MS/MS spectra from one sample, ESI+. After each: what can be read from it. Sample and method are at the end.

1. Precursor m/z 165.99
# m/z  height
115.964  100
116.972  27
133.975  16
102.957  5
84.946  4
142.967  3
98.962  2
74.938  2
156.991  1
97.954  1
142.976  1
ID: Reads as inorganic or metal-containing ion. RT 7.3 min.

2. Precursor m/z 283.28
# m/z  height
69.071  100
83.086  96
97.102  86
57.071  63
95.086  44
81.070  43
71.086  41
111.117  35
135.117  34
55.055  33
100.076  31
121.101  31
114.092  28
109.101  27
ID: By mass alone: 83.086 C6H11+, 81.070 C6H9+, 71.086 C5H11+, 69.071 C5H9+. RT 7.3 min.

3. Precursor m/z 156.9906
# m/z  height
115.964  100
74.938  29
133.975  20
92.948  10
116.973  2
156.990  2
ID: Reads as inorganic or metal-containing ion. RT 7.2 min.

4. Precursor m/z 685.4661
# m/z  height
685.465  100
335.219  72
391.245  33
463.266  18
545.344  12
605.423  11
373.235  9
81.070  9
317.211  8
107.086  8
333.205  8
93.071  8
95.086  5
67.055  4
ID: By mass alone: 107.086 C8H11+, 95.086 C7H11+, 81.070 C6H9+. RT 7.2 min.

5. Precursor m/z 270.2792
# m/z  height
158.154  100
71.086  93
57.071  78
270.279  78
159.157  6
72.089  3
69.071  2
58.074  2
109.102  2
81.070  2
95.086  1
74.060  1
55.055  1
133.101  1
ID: By mass alone: 158.154 C9H20NO+, 71.086 C5H11+. RT 7.2 min.

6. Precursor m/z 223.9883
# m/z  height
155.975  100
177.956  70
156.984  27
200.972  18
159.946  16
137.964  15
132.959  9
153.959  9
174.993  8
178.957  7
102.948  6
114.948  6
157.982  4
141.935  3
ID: Reads as inorganic or metal-containing ion. RT 7.2 min.

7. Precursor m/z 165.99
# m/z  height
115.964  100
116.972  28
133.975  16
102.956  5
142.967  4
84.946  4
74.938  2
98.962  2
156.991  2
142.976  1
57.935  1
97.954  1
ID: Reads as inorganic or metal-containing ion. RT 7.2 min.

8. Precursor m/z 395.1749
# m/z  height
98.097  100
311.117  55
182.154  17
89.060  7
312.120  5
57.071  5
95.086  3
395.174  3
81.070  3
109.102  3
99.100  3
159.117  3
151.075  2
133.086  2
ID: By mass alone: 98.097 C6H12N+, 89.060 C4H9O2+. RT 7.2 min.

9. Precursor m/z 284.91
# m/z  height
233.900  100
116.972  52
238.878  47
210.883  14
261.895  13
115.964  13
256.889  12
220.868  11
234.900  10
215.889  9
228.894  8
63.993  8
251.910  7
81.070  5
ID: Reads as inorganic or metal-containing ion. RT 7.2 min.

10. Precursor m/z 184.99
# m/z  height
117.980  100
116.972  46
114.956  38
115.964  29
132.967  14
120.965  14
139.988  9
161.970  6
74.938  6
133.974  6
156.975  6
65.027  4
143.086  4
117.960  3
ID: Reads as inorganic or metal-containing ion. RT 7.2 min.

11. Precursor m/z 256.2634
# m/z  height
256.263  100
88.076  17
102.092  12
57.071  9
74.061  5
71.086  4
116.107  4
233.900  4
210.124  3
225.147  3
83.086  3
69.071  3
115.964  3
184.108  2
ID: By mass alone: 116.107 C6H14NO+, 102.092 C5H12NO+, 88.076 C4H10NO+, 83.086 C6H11+, 74.061 C3H8NO+, 71.086 C5H11+, 69.071 C5H9+. RT 7.2 min.

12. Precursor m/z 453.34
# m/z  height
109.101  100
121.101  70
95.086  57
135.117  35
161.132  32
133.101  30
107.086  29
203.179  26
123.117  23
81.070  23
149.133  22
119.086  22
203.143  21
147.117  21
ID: By mass alone: 161.132 C12H17+, 149.133 C11H17+, 147.117 C11H15+, 123.117 C9H15+, 119.086 C9H11+, 109.101 C8H13+, 107.086 C8H11+, 95.086 C7H11+, 81.070 C6H9+. RT 7.2 min.

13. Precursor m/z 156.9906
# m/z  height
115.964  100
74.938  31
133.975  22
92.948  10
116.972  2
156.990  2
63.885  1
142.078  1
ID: Reads as inorganic or metal-containing ion. RT 7.3 min.

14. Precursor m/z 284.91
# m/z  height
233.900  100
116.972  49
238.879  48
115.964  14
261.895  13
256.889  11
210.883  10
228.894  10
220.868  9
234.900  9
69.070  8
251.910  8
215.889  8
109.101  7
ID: Reads as inorganic or metal-containing ion. RT 7.3 min.

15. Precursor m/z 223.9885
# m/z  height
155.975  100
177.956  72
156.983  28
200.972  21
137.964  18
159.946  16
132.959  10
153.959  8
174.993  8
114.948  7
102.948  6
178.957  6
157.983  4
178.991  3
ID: Reads as inorganic or metal-containing ion. RT 7.3 min.

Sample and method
Species: Euphorbiaceae
MS platform: Q-Exactive Plus
Preparation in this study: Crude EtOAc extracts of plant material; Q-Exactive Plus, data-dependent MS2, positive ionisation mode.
Material: plant crude extract
Extract: ethyl acetate
Method: Q-Exactive Plus, ddMS2, positive mode
Setting: New Caledonia
Dataset: New Caledonian Euphorbiaceae part1
MassIVE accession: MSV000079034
